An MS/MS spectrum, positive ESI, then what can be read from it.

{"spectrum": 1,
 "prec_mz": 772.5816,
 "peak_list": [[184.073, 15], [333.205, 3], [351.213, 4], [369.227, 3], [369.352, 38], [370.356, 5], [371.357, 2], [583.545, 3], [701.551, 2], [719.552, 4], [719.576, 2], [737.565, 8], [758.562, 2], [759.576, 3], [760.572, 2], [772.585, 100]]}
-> Ion formula probably C43H83NO8P+. Estimated probability 0.76. tR 6.4 min.
Annotated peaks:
184.073 = C5H15NO4P+
333.205 = C20H29O4+
351.213 = C27H27+
369.352 = C27H45+
583.545 = C40H71O2+
701.551 = C40H78O7P+
772.585 = precursor

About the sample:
Species: Rattus norvegicus
Sample metadata: time: 52 weeks of diet; treatment: caloric restriction 40%; material: plasma; feeding state: Fed; genotype: low capacity runner; method: reversed phase LC-QTOF
Title: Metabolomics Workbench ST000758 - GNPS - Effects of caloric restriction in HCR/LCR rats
